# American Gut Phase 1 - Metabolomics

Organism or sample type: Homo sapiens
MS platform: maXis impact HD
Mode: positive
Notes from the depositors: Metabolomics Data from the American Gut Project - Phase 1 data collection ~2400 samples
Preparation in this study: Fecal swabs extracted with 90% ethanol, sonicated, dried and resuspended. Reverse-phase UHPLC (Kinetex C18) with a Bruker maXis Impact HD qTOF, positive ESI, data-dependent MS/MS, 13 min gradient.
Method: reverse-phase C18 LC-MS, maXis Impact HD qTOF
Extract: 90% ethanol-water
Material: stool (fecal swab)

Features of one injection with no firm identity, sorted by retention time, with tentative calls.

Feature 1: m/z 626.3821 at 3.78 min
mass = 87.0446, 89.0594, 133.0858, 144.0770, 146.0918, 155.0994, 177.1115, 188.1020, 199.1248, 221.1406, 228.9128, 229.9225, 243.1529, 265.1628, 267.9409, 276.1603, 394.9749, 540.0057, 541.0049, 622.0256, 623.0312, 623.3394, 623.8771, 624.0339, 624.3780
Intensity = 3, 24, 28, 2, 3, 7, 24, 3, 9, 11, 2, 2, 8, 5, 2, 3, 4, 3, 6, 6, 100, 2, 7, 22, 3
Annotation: Low-mass fragments fit 133.0858 C6H13O3+, 89.0594 C4H9O2+.

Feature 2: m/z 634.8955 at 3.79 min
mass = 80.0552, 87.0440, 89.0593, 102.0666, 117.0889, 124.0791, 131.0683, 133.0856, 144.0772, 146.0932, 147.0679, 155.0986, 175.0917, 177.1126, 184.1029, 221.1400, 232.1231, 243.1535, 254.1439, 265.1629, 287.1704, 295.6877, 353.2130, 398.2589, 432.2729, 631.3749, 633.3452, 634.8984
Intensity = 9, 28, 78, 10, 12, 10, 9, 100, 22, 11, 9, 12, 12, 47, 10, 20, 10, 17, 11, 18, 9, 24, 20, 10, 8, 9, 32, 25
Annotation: Low-mass fragments fit 133.0856 C6H13O3+, 89.0593 C4H9O2+, 87.0440 C4H7O2+.

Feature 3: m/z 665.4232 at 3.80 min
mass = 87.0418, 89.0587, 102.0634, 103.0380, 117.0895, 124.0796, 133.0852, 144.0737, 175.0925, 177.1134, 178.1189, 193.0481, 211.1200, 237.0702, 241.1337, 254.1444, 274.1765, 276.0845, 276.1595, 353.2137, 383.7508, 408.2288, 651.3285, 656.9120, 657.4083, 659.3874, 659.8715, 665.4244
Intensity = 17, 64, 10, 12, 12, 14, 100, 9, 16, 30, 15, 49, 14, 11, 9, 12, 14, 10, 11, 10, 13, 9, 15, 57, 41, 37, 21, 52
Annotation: Best ion formula, uncertain: C32H66KO11+. A better scan would help confirm this.

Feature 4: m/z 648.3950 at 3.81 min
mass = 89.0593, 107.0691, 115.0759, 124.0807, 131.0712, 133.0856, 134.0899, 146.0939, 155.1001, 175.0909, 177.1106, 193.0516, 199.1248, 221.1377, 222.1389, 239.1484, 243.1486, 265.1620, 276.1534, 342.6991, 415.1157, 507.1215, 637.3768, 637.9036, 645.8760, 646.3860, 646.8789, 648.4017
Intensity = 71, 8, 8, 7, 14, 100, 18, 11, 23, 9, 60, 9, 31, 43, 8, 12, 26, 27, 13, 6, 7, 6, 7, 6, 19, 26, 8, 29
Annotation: Best ion formula, uncertain: C32H58NO12+. A better scan would help confirm this.

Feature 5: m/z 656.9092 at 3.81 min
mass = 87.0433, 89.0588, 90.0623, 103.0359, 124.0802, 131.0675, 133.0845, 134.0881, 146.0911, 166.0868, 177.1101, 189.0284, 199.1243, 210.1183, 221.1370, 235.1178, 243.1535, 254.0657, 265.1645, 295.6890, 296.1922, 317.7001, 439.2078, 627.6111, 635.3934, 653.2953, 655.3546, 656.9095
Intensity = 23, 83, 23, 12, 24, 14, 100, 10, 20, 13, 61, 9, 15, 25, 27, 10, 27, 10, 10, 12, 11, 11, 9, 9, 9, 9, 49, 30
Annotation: Low-mass fragments fit 89.0588 C4H9O2+, 87.0433 C4H7O2+.

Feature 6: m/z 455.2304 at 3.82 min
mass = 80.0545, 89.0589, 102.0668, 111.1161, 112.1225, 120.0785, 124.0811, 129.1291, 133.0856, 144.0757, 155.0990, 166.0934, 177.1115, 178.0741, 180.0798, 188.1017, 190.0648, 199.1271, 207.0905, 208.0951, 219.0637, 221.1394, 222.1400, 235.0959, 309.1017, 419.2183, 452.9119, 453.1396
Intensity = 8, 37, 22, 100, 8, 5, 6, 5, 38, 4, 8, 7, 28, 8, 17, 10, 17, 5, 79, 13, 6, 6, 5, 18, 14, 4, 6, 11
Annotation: Low-mass fragments fit 133.0856 C6H13O3+, 111.1161 C8H15+, 89.0589 C4H9O2+.

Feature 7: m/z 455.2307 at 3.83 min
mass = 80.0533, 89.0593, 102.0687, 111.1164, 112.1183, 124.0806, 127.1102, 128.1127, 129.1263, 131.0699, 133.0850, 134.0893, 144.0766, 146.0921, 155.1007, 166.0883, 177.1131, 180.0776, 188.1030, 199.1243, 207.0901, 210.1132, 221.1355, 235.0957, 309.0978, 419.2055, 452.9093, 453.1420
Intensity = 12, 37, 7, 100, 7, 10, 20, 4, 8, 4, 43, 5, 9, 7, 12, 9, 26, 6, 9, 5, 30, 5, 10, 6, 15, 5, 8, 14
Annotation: Low-mass fragments fit 146.0921 C5H12N3O2+, 111.1164 C8H15+, 89.0593 C4H9O2+.

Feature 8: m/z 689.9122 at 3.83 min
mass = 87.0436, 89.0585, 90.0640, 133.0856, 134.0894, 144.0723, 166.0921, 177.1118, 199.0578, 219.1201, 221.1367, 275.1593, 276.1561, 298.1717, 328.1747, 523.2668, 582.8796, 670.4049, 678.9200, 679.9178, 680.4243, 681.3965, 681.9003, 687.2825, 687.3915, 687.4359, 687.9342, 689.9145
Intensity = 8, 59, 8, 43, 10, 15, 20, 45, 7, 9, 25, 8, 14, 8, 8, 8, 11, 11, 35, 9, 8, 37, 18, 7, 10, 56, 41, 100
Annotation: Low-mass fragments fit 133.0856 C6H13O3+, 87.0436 C4H7O2+.

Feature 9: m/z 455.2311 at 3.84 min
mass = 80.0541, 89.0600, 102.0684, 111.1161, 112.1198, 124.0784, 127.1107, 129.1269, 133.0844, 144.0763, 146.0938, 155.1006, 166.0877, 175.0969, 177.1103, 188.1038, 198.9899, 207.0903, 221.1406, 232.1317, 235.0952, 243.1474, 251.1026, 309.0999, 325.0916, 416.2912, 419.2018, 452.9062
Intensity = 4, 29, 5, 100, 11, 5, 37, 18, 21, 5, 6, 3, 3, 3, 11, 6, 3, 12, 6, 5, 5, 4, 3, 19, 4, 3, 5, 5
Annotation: Low-mass fragments fit 111.1161 C8H15+, 89.0600 C4H9O2+.

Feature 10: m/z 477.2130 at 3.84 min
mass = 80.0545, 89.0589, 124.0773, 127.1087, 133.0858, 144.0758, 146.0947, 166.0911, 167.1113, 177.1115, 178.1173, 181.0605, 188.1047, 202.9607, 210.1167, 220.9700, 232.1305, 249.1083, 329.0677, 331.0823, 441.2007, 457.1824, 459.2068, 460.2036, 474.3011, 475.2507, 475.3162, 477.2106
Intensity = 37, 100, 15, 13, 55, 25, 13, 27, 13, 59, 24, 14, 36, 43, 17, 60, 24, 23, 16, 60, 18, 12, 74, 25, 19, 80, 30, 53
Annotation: Best ion formula, uncertain: C26H29N4O5+. A better scan would help confirm this.

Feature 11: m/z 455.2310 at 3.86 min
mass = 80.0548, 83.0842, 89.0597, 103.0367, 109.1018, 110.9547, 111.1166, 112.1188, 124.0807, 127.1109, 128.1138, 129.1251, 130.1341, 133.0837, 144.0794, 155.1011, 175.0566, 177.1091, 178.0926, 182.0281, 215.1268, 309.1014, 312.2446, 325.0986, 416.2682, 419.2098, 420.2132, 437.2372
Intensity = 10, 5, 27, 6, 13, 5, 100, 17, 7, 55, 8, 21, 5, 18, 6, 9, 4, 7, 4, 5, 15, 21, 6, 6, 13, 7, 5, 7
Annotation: Low-mass fragments fit 130.1341 C6H16N3+, 111.1166 C8H15+, 89.0597 C4H9O2+.

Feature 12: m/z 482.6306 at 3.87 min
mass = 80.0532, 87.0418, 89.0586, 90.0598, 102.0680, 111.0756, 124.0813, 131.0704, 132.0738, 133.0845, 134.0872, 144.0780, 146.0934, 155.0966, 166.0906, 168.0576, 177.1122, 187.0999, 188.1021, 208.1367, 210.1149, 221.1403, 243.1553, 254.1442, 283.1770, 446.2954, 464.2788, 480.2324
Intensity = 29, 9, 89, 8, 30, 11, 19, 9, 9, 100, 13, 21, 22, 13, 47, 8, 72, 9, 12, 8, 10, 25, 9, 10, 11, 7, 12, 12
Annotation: Low-mass fragments fit 131.0704 C6H11O3+.

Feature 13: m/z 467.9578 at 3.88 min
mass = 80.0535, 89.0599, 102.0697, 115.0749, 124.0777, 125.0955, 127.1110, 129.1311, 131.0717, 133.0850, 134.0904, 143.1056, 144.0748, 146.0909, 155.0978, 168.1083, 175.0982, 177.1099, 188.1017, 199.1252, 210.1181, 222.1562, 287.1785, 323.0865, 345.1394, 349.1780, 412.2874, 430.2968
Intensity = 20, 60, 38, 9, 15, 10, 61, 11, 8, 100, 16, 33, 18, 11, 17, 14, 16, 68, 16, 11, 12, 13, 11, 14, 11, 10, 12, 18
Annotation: Low-mass fragments fit 89.0599 C4H9O2+.

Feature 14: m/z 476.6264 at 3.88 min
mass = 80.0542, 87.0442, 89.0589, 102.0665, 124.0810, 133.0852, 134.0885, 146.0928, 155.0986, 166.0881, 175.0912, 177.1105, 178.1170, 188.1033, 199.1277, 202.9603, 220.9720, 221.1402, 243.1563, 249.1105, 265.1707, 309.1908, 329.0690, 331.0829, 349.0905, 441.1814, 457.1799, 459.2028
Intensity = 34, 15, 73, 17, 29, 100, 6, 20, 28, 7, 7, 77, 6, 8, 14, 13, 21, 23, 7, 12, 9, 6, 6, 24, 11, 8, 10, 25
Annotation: Low-mass fragments fit 89.0589 C4H9O2+, 87.0442 C4H7O2+.

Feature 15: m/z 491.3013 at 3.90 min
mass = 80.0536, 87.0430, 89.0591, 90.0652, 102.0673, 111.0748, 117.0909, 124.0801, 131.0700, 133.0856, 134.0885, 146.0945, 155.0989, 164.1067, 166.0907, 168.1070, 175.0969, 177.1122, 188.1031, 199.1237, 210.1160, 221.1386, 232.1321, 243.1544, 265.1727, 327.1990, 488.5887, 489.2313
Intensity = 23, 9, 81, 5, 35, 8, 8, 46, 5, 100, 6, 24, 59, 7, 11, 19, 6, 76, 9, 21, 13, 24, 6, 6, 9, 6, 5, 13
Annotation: Best ion formula, uncertain: C28H43O7+. Another ion of the same compound would help confirm this.
Assigned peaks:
175.0969: C8H15O4+
131.0700: C6H11O3+
117.0909: C6H13O2+
87.0430: C4H7O2+
